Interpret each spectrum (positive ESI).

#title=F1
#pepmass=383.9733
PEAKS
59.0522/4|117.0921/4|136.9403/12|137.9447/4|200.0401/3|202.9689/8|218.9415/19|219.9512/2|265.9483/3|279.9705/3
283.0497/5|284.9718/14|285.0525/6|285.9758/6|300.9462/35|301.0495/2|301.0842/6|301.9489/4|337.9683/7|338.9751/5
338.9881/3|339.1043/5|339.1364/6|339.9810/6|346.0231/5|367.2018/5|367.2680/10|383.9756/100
Losses from the precursor: CH2O2 to 337.9683. Small ions: 117.0921 C6H13O2+. Observed at 0.5 min.

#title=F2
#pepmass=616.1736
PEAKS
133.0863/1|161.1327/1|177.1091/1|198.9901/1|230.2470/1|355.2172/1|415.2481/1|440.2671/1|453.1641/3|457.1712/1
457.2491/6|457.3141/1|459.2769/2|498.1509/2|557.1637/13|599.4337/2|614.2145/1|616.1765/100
Small ions: 161.1327 C12H17+, 133.0863 C6H13O3+. Observed at 1.0 min.

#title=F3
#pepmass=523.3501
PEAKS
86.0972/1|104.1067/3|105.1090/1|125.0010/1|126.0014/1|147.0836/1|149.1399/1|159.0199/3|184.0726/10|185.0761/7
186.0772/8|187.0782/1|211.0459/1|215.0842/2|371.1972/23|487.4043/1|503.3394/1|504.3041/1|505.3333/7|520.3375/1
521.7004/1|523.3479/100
Ion formula probably C25H52N2O7P+. Observed at 1.3 min.

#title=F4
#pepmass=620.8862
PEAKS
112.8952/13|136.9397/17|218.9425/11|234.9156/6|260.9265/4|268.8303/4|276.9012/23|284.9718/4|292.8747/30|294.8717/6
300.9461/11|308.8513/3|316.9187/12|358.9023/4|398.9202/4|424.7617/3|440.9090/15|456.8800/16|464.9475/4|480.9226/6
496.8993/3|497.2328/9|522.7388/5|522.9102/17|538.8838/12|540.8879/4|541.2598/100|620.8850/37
Reads as inorganic or metal-containing ion. Observed at 0.4 min.

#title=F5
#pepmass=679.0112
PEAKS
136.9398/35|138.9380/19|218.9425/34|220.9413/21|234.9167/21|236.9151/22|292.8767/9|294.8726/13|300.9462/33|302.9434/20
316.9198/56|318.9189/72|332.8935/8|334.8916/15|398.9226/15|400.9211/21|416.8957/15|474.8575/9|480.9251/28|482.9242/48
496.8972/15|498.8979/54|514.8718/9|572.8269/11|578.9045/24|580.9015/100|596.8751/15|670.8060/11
Reads as inorganic or metal-containing ion. Observed at 0.4 min.

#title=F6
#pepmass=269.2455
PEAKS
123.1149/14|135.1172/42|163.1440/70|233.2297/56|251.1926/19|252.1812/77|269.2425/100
Not annotated. Observed at 1.1 min.

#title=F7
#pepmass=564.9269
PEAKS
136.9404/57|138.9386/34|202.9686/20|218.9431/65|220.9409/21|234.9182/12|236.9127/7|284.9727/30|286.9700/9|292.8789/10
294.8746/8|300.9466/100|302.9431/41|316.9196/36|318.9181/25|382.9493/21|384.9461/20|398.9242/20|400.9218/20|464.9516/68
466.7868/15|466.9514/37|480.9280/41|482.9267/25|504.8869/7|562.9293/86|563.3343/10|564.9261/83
Reads as inorganic or metal-containing ion. Observed at 0.4 min.

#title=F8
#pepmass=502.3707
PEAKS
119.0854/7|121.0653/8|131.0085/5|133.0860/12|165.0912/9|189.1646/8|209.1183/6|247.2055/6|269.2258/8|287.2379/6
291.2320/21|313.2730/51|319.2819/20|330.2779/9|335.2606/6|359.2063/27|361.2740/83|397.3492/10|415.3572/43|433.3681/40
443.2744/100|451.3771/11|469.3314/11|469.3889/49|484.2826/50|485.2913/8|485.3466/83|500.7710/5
Ion formula probably C27H52NO7+. This scan alone may not settle the call. Observed at 1.5 min.

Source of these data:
This injection: run type: pooled QC
Project: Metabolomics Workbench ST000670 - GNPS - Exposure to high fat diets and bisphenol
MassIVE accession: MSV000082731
